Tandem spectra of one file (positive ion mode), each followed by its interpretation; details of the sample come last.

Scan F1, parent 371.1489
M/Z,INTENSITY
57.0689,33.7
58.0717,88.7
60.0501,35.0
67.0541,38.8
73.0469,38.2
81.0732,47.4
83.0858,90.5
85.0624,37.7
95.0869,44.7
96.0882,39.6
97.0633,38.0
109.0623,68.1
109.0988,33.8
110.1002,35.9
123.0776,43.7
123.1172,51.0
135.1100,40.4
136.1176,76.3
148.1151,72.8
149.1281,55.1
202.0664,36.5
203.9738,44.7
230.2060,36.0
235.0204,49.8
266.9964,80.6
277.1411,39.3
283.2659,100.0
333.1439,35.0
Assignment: Fragments with one fitting formula: 149.1281 C6H17N2O2+, 123.1172 C9H15+, 83.0858 C6H11+, 67.0541 C5H7+, 57.0689 C4H9+. Retention time: 20.8 min.

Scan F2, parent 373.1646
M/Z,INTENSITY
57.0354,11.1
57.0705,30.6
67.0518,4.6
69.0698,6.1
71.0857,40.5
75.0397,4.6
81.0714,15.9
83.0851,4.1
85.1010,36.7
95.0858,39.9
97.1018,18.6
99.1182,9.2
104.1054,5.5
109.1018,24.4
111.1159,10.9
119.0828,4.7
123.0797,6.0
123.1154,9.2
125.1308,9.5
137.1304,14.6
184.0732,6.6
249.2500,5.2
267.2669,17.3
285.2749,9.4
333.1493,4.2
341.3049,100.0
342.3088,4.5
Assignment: Fragments with one fitting formula: 111.1159 C8H15+, 109.1018 C8H13+, 97.1018 C7H13+, 95.0858 C7H11+, 85.1010 C6H13+, 71.0857 C5H11+, 69.0698 C5H9+, 57.0705 C4H9+. Retention time: 20.8 min.

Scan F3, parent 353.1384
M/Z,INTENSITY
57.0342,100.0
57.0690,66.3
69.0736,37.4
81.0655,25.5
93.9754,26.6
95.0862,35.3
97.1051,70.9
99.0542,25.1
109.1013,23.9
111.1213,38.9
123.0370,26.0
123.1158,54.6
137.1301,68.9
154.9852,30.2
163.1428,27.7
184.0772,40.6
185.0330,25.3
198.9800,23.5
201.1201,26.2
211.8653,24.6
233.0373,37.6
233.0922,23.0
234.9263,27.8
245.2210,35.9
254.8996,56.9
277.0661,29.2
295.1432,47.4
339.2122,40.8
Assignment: Fragments with one fitting formula: 163.1428 C7H19N2O2+, 123.1158 C9H15+, 109.1013 C8H13+, 99.0542 C4H7N2O+, 95.0862 C7H11+, 57.0690 C4H9+, 57.0342 C3H5O+. Retention time: 20.9 min.

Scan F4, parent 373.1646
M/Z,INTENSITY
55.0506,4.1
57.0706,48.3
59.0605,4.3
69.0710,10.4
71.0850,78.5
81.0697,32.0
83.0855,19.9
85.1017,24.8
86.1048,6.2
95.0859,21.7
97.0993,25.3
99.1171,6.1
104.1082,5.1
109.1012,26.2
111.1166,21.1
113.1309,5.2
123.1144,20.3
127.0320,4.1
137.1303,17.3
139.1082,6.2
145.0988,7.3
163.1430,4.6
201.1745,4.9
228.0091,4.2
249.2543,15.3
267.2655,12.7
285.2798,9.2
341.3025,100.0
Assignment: Fragments with one fitting formula: 111.1166 C8H15+, 109.1012 C8H13+, 99.1171 C7H15+, 95.0859 C7H11+, 85.1017 C6H13+, 83.0855 C6H11+, 81.0697 C6H9+, 71.0850 C5H11+, 57.0706 C4H9+. Retention time: 20.9 min.

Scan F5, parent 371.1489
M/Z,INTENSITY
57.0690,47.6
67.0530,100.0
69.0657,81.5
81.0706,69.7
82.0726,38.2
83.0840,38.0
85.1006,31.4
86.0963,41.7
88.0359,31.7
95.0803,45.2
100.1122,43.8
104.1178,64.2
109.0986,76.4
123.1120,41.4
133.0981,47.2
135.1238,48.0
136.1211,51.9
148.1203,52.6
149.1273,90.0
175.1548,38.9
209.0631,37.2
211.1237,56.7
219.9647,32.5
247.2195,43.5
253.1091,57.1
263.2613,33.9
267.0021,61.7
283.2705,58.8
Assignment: Fragments with one fitting formula: 149.1273 C6H17N2O2+, 104.1178 C4H14N3+, 100.1122 C6H14N+, 86.0963 C5H12N+, 85.1006 C6H13+, 81.0706 C6H9+, 57.0690 C4H9+. Retention time: 20.9 min.

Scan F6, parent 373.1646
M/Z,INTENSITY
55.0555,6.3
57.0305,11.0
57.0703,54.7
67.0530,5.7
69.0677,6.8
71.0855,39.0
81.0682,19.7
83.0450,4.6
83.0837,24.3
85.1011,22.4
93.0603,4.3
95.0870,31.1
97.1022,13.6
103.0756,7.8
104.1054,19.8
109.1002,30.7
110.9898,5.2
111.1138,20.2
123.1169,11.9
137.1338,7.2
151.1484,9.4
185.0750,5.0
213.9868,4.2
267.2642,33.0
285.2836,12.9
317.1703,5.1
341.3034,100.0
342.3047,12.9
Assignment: Fragments with one fitting formula: 151.1484 C11H19+, 123.1169 C9H15+, 109.1002 C8H13+, 103.0756 C5H11O2+, 85.1011 C6H13+, 71.0855 C5H11+, 57.0703 C4H9+. Retention time: 21.0 min.

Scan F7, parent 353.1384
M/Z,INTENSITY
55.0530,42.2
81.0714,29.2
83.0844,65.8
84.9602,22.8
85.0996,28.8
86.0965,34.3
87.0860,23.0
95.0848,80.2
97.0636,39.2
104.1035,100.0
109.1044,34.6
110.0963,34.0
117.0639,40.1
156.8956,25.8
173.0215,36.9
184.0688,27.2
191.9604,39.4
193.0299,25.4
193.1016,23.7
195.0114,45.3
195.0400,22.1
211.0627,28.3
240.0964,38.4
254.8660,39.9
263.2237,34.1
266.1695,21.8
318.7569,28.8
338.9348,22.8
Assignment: Fragments with one fitting formula: 110.0963 C7H12N+, 95.0848 C7H11+, 86.0965 C5H12N+, 83.0844 C6H11+. Often a marker: 86.0965 (leucine or isoleucine immonium); isomers are possible. Retention time: 21.0 min.

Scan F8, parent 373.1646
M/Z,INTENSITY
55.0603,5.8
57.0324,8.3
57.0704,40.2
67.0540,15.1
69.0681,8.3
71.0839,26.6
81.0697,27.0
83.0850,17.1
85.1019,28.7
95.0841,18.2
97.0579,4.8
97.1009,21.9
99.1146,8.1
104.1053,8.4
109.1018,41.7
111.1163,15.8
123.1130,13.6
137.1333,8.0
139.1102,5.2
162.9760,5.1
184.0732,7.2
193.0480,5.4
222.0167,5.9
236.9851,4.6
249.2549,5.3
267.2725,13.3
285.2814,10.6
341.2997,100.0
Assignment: Fragments with one fitting formula: 111.1163 C8H15+, 109.1018 C8H13+, 97.1009 C7H13+, 85.1019 C6H13+, 83.0850 C6H11+, 81.0697 C6H9+, 67.0540 C5H7+, 57.0704 C4H9+, 57.0324 C3H5O+. Retention time: 21.0 min.

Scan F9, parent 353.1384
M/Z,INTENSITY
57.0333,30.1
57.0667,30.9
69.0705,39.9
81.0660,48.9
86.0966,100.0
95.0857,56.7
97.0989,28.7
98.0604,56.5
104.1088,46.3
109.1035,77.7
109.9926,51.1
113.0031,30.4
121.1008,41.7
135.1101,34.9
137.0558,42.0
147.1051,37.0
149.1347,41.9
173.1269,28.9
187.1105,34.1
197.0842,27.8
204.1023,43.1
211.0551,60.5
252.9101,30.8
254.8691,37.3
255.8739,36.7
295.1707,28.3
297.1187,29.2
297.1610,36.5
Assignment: Fragments with one fitting formula: 121.1008 C9H13+, 98.0604 C5H8NO+, 95.0857 C7H11+, 86.0966 C5H12N+, 69.0705 C5H9+, 57.0333 C3H5O+. Often a marker: 86.0966 (leucine or isoleucine immonium); isomers are possible. Retention time: 21.0 min.

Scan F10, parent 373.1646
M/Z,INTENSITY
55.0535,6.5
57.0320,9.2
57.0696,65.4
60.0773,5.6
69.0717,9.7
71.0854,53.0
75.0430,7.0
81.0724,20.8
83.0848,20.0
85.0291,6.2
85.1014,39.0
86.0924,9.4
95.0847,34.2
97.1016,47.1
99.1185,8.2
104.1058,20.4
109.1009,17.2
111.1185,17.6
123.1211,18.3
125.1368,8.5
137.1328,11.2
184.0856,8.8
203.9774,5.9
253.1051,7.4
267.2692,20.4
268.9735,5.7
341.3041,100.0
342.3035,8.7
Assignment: Fragments with one fitting formula: 137.1328 C10H17+, 109.1009 C8H13+, 104.1058 C5H14NO+, 97.1016 C7H13+, 95.0847 C7H11+, 85.1014 C6H13+, 85.0291 C4H5O2+, 83.0848 C6H11+, 75.0430 C3H7O2+, 71.0854 C5H11+, 57.0696 C4H9+, 55.0535 C4H7+. Often a marker: 104.1058 (choline); isomers are possible. Retention time: 21.1 min.

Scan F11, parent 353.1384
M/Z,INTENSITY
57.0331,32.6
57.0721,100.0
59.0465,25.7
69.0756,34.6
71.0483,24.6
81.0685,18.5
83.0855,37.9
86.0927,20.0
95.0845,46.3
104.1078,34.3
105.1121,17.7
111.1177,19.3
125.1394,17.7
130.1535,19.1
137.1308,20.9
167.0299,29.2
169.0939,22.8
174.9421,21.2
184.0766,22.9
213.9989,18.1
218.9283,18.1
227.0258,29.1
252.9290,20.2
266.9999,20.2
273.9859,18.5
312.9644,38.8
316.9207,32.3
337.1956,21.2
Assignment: Fragments with one fitting formula: 95.0845 C7H11+, 83.0855 C6H11+, 57.0331 C3H5O+. Retention time: 21.1 min.

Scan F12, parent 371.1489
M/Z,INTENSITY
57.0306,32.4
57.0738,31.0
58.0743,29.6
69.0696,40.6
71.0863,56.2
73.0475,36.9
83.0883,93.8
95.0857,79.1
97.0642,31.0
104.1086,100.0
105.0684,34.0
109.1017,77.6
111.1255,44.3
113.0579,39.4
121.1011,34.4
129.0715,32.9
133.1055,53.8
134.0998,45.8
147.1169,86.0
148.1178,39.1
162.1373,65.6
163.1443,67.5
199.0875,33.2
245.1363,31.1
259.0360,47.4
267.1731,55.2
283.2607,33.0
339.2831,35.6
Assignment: Fragments with one fitting formula: 147.1169 C11H15+, 121.1011 C9H13+, 109.1017 C8H13+, 95.0857 C7H11+, 71.0863 C5H11+, 69.0696 C5H9+. Retention time: 21.1 min.

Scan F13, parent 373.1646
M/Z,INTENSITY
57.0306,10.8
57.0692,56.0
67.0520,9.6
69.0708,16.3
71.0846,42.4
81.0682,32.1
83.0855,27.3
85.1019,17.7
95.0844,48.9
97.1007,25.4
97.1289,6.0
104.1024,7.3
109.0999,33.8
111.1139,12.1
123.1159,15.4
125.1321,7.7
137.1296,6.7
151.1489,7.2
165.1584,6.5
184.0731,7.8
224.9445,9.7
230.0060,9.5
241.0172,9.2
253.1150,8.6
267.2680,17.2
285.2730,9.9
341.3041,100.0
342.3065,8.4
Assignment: Fragments with one fitting formula: 125.1321 C9H17+, 123.1159 C9H15+, 97.1007 C7H13+, 95.0844 C7H11+, 85.1019 C6H13+, 83.0855 C6H11+, 71.0846 C5H11+, 57.0692 C4H9+. Retention time: 21.1 min.

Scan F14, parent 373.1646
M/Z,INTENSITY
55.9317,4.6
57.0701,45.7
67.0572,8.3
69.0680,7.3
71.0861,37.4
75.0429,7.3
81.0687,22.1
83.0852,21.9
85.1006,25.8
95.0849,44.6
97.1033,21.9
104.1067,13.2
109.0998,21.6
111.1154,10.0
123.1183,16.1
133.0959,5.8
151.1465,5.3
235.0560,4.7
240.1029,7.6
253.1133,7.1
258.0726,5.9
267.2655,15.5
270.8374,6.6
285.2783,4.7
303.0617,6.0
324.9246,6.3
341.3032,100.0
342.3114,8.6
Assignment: Fragments with one fitting formula: 133.0959 C5H13N2O2+, 104.1067 C5H14NO+, 95.0849 C7H11+, 85.1006 C6H13+, 83.0852 C6H11+, 75.0429 C3H7O2+, 71.0861 C5H11+, 57.0701 C4H9+. Retention time: 21.2 min.

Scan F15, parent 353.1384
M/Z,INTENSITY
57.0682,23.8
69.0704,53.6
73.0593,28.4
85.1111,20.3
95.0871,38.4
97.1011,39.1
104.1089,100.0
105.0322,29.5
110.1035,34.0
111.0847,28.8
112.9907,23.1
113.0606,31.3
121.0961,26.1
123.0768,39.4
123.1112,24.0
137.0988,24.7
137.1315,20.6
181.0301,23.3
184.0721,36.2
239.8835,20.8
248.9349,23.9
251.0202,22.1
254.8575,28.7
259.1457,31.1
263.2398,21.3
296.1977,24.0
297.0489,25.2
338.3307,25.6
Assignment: Fragments with one fitting formula: 137.1315 C10H17+, 121.0961 C4H13N2O2+, 97.1011 C7H13+, 69.0704 C5H9+. Retention time: 21.2 min.

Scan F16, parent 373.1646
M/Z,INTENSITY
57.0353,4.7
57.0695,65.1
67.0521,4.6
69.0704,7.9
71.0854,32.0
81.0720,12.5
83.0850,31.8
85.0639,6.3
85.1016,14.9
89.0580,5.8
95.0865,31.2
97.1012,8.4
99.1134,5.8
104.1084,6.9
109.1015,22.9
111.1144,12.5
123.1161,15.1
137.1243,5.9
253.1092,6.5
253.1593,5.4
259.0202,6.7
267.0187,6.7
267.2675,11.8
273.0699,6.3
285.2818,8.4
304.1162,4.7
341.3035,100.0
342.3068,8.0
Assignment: Fragments with one fitting formula: 123.1161 C9H15+, 109.1015 C8H13+, 97.1012 C7H13+, 85.1016 C6H13+, 83.0850 C6H11+, 71.0854 C5H11+, 69.0704 C5H9+, 57.0695 C4H9+. Retention time: 21.2 min.

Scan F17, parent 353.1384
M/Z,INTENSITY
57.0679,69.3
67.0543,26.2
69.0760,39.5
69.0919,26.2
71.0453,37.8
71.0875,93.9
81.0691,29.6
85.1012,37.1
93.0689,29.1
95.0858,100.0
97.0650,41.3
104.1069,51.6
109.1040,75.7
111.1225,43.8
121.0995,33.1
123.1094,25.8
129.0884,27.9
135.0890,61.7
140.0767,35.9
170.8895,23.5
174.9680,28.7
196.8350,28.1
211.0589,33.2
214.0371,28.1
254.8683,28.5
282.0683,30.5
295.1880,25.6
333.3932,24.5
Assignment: Best ion formula, uncertain: C21H21O5+. Some main peaks are unassigned, so the spectrum may be mixed. Retention time: 21.3 min.

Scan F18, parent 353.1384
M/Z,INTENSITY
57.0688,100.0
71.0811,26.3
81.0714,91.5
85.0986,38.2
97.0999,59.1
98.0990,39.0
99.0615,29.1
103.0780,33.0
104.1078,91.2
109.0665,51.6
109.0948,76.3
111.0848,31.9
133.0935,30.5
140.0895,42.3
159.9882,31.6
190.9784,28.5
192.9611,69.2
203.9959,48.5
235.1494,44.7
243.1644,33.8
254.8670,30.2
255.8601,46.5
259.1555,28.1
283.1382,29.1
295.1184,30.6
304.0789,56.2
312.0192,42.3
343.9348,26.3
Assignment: Fragments with one fitting formula: 57.0688 C4H9+. Retention time: 21.3 min.

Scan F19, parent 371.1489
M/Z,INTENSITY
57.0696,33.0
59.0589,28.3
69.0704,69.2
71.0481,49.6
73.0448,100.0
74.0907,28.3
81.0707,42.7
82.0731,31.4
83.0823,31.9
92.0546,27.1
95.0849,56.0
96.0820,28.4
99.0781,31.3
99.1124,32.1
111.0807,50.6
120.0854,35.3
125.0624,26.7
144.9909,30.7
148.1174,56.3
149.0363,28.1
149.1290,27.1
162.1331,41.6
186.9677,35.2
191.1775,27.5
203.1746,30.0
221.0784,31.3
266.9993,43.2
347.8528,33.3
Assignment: Fragments with one fitting formula: 111.0807 C7H11O+, 95.0849 C7H11+, 69.0704 C5H9+, 57.0696 C4H9+. Retention time: 21.3 min.

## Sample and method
Organism or sample type: Homo sapiens
Instrument: 6520 Quadrupole Time-of-Flight LC/MS
Preparation in this study: Curcumin incubated with human liver microsomes in vitro; analysed by LC-QTOF MS on an Agilent 6520.
Study design: In vitro metabolism of curcumin by human liver microsomes, analysed by LC-MS to detect curcumin metabolites.
Material: human liver microsomes
Setting: in vitro incubation
Treatment: curcumin
Study: curcumin metabolite by human liver microsomes in vitro
MassIVE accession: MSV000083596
